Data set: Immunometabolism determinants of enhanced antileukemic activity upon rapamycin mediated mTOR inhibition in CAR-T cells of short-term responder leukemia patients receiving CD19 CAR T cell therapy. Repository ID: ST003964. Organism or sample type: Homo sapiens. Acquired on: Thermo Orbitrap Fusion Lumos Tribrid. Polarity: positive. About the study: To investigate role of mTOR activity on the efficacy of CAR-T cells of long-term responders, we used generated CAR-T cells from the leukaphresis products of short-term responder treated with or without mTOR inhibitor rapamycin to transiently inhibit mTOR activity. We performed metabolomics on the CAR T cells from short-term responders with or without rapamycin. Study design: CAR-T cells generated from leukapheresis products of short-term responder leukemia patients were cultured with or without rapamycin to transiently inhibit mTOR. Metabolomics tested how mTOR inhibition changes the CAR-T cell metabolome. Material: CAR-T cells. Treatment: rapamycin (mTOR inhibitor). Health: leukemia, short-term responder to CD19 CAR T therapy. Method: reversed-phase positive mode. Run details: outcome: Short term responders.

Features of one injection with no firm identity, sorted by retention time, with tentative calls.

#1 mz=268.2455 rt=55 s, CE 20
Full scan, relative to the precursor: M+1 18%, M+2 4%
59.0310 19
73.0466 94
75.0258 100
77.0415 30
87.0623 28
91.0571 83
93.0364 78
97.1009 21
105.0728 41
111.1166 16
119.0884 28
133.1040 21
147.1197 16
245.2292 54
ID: Unassigned.

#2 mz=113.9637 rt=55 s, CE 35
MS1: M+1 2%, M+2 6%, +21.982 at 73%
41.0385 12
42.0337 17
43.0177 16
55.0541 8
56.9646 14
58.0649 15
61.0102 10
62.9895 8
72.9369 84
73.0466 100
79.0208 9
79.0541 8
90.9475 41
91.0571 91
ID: Unassigned.

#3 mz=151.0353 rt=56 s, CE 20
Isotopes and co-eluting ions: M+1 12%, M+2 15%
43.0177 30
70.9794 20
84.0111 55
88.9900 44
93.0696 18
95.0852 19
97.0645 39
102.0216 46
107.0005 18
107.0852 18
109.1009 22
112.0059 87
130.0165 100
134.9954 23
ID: Low-mass fragments fit 43.0177 C2H3O+.

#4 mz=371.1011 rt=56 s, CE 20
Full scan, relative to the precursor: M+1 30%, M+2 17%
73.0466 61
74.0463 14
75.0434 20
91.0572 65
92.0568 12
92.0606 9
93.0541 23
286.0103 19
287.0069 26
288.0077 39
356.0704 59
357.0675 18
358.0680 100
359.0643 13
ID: Reads as metal adduct ion.

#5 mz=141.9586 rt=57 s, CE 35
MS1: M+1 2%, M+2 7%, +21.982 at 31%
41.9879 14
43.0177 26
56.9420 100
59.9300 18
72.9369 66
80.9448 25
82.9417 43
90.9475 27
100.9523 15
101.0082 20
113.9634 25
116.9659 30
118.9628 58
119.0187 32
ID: Reads as inorganic or metal-containing ion.

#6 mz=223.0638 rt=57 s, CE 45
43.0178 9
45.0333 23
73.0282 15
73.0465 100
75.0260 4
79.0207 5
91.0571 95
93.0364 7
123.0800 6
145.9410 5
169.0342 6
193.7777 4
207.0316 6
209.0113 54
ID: Reads as metal adduct ion.

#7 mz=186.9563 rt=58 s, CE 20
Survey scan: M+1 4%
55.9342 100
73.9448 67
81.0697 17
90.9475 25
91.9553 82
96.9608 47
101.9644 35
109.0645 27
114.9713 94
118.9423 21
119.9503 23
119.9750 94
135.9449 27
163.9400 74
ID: Reads as inorganic or metal-containing ion.

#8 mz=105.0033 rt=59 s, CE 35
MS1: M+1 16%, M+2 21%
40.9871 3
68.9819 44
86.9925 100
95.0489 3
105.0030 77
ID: Reads as magnesium adduct ion (MgCH5O4+).

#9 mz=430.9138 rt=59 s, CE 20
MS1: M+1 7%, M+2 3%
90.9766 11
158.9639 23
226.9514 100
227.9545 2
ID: Reads as inorganic or metal-containing ion.

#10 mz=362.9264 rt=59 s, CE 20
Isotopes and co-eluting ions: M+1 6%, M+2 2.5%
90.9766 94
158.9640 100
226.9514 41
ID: Reads as salt cluster ion (C5H5O10Na6+).

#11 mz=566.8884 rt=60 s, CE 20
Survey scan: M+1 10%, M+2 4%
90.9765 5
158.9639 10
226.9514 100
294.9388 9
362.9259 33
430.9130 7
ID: Reads as inorganic or metal-containing ion.

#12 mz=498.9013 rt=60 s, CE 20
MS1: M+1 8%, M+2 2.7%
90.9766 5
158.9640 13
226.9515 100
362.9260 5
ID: Reads as inorganic or metal-containing ion.

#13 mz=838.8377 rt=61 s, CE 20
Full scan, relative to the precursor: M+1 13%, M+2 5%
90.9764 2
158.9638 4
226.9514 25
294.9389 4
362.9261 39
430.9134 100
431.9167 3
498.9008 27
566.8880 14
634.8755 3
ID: Reads as salt cluster ion (C12H8O20F6Na11+).

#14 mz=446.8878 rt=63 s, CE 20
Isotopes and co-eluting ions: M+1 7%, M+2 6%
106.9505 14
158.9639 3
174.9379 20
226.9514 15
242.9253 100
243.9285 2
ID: Reads as inorganic or metal-containing ion.

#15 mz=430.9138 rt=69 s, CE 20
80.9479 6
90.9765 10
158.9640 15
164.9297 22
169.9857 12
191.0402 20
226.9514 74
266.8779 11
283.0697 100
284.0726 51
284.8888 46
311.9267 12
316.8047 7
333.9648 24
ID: Reads as inorganic or metal-containing ion.
